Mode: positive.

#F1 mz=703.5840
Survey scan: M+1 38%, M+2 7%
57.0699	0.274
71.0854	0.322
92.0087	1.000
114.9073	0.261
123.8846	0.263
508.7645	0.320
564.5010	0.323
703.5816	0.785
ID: Composition C42H80NaO6+; not identified further. Another ion of the same compound would help confirm this. Retention 23.3 min. Energy setting: 30.

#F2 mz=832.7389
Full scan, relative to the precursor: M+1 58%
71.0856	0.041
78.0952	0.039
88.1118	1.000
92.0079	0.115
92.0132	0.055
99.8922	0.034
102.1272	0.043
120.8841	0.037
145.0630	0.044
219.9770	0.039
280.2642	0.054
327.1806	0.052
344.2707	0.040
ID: Ion formula probably C52H98NO6+. A better scan would help confirm this. Estimated probability 0.84. Retention 22.9 min. Energy setting: 30.
Peak assignments: m/z 71.0856 C5H11+ | m/z 88.1118 C5H14N+ | m/z 102.1272 C6H16N+ | m/z 327.1806 C17H27O6+

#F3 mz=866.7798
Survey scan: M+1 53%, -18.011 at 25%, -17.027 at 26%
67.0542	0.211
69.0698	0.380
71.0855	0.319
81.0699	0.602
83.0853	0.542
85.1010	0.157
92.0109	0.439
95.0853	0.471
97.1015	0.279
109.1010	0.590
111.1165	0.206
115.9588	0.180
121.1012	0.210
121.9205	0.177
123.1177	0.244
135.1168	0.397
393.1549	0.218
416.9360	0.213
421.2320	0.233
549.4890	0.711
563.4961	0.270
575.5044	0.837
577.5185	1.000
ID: Ion formula probably C53H104NO7+. Retention 23.2 min. Energy setting: 30.
Peak assignments: m/z 67.0542 C5H7+ | m/z 69.0698 C5H9+ | m/z 71.0855 C5H11+ | m/z 81.0699 C6H9+ | m/z 83.0853 C6H11+ | m/z 85.1010 C6H13+ | m/z 95.0853 C7H11+ | m/z 97.1015 C7H13+ | m/z 109.1010 C8H13+ | m/z 111.1165 C8H15+ | m/z 121.1012 C9H13+ | m/z 135.1168 C10H15+ | m/z 577.5185 C37H69O4+

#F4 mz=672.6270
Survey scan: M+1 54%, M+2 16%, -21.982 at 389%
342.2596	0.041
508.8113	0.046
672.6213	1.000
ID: Composition C42H83NNaO3+; not identified further. Another ion of the same compound would help confirm this. Retention 23.1 min. Energy setting: 30.

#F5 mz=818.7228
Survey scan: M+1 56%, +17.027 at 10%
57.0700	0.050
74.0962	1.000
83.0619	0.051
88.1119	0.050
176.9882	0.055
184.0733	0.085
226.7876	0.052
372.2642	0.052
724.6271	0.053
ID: Ion formula probably C51H96NO6+. Estimated probability 0.75. Retention 23.0 min. Energy setting: 30.
Peak assignments: m/z 57.0700 C4H9+

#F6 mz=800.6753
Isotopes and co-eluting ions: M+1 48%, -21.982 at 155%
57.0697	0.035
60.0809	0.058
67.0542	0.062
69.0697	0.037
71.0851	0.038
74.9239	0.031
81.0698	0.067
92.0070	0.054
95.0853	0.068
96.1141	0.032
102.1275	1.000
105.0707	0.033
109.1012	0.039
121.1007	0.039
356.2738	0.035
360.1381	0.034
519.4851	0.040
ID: Ion formula probably C48H91NNaO6+. Another ion of the same compound would help confirm this. Estimated probability 0.61. Retention 23.1 min. Energy setting: 30.
Peak assignments: m/z 60.0809 C3H10N+ | m/z 67.0542 C5H7+ | m/z 81.0698 C6H9+ | m/z 95.0853 C7H11+ | m/z 102.1275 C6H16N+

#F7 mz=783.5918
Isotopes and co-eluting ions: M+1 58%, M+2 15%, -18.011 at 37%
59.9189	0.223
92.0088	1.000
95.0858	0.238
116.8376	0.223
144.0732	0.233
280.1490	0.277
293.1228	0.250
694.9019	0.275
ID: Composition C47H84KO6+; not identified further. Another ion of the same compound would help confirm this. Some main peaks are unassigned, so the spectrum may be mixed. Retention 23.0 min. Energy setting: 30.

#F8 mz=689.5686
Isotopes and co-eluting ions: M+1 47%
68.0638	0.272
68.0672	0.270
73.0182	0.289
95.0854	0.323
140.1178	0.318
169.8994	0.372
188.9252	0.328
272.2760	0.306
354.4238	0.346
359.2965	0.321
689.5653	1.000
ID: Ion formula probably C41H78NaO6+. A better scan would help confirm this. Some main peaks are unassigned, so the spectrum may be mixed. Retention 23.0 min. Energy setting: 30.

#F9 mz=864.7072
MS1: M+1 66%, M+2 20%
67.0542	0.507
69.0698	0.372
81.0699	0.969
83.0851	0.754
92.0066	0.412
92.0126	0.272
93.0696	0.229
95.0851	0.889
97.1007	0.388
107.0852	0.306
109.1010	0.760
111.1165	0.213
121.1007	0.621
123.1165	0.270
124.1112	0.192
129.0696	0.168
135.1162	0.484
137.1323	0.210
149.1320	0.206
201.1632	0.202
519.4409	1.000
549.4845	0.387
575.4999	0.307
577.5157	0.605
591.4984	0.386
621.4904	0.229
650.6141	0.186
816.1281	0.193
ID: Ion formula probably C55H94NO6+. Estimated probability 0.80. Retention 23.2 min. Energy setting: 30.
Peak assignments: m/z 67.0542 C5H7+ | m/z 69.0698 C5H9+ | m/z 81.0699 C6H9+ | m/z 83.0851 C6H11+ | m/z 93.0696 C7H9+ | m/z 95.0851 C7H11+ | m/z 97.1007 C7H13+ | m/z 107.0852 C8H11+ | m/z 109.1010 C8H13+ | m/z 111.1165 C8H15+ | m/z 121.1007 C9H13+ | m/z 123.1165 C9H15+ | m/z 129.0696 C10H9+ | m/z 135.1162 C10H15+ | m/z 137.1323 C10H17+ | m/z 149.1320 C11H17+ | m/z 201.1632 C15H21+ | m/z 519.4409 C33H59O4+ | m/z 549.4845 C35H65O4+ | m/z 575.4999 C37H67O4+ | m/z 577.5157 C37H69O4+ | m/z 591.4984 C37H67O5+

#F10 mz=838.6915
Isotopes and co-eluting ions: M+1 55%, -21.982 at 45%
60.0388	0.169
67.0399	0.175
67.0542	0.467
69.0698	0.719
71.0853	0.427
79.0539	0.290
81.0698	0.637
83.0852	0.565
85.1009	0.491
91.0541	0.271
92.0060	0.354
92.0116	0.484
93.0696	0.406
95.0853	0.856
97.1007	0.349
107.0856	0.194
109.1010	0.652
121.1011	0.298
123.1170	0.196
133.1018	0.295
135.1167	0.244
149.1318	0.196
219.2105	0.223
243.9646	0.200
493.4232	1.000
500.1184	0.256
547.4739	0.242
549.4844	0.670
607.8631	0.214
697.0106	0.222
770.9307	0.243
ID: Ion formula probably C53H92NO6+. Estimated probability 0.82. Retention 23.1 min. Energy setting: 30.
Peak assignments: m/z 67.0542 C5H7+ | m/z 69.0698 C5H9+ | m/z 71.0853 C5H11+ | m/z 79.0539 C6H7+ | m/z 81.0698 C6H9+ | m/z 83.0852 C6H11+ | m/z 85.1009 C6H13+ | m/z 91.0541 C7H7+ | m/z 93.0696 C7H9+ | m/z 95.0853 C7H11+ | m/z 97.1007 C7H13+ | m/z 107.0856 C8H11+ | m/z 109.1010 C8H13+ | m/z 121.1011 C9H13+ | m/z 123.1170 C9H15+ | m/z 133.1018 C10H13+ | m/z 135.1167 C10H15+ | m/z 149.1318 C11H17+ | m/z 219.2105 C16H27+ | m/z 493.4232 C31H57O4+ | m/z 547.4739 C38H61NO+• | m/z 549.4844 C35H65O4+

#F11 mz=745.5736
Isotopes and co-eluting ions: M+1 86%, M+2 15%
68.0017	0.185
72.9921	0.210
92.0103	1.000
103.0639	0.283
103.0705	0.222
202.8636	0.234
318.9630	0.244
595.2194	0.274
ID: Ion formula probably C44H82KO6+. Retention 23.3 min. Energy setting: 30.
Peak assignments: m/z 72.9921 C2HO3+

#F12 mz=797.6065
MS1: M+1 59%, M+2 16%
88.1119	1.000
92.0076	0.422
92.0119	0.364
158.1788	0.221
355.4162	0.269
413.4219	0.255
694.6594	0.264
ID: Composition C48H86KO6+; not identified further. Another ion of the same compound would help confirm this. Some main peaks are unassigned, so the spectrum may be mixed. Retention 23.3 min. Energy setting: 30.

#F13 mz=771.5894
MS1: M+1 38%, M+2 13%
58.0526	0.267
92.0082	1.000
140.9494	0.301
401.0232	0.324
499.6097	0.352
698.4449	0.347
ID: Composition C46H84KO6+; not identified further. Another ion of the same compound would help confirm this. Some main peaks are unassigned, so the spectrum may be mixed. Retention 23.2 min. Energy setting: 30.

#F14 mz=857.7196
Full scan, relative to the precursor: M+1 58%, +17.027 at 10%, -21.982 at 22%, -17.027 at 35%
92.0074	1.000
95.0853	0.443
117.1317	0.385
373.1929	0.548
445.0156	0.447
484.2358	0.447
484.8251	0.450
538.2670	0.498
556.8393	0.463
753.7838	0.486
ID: Ion formula probably C52H98NaO7+. Another ion of the same compound would help confirm this. Retention 23.0 min. Energy setting: 30.

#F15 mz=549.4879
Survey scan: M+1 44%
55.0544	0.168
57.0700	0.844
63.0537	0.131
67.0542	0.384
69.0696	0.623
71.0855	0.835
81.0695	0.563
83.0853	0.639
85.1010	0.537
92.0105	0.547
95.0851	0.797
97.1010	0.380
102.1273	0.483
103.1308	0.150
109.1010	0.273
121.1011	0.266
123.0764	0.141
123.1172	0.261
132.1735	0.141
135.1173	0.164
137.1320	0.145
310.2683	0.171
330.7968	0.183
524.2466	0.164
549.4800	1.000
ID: Small ions: 137.1320 C10H17+, 121.1011 C9H13+, 109.1010 C8H13+, 102.1273 C6H16N+, 97.1010 C7H13+, 95.0851 C7H11+, 85.1010 C6H13+, 83.0853 C6H11+, 81.0695 C6H9+, 71.0855 C5H11+, 69.0696 C5H9+, 67.0542 C5H7+, 57.0700 C4H9+, 55.0544 C4H7+. Formula: undetermined. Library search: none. Retention 23.3 min. Energy setting: 30.

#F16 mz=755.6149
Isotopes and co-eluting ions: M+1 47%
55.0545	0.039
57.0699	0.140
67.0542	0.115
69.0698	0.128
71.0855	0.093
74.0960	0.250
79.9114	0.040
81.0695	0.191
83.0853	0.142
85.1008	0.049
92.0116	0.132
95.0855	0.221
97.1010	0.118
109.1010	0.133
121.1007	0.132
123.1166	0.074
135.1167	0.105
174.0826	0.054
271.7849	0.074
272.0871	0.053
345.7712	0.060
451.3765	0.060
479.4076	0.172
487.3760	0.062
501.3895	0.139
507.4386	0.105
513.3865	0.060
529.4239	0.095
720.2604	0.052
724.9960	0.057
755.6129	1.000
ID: Composition C46H84NaO6+; not identified further. Likely class: Glycerolipids. Another ion of the same compound would help confirm this. Estimated probability 0.97. Retention 23.3 min. Energy setting: 30.
Peak assignments: m/z 55.0545 C4H7+ | m/z 57.0699 C4H9+ | m/z 67.0542 C5H7+ | m/z 69.0698 C5H9+ | m/z 71.0855 C5H11+ | m/z 81.0695 C6H9+ | m/z 83.0853 C6H11+ | m/z 85.1008 C6H13+ | m/z 95.0855 C7H11+ | m/z 97.1010 C7H13+ | m/z 109.1010 C8H13+ | m/z 121.1007 C9H13+ | m/z 123.1166 C9H15+ | m/z 135.1167 C10H15+ | m/z 451.3765 C28H51O4+ | m/z 501.3895 C30H54NaO4+ | m/z 529.4239 C34H57O4+ | m/z 755.6129 C46H84NaO6+ precursor

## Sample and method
Organism or sample type: Mus musculus
Acquired on: Thermo Q Exactive Orbitrap
Sample: dose: 100 uM; treatment: odd-chain fatty acid mix (FA 15:0, FA 17:0); genotype: wild type; material: differentiated adipocytes (cultured cells); time: 96 h; strain: 3T3-L1
Project: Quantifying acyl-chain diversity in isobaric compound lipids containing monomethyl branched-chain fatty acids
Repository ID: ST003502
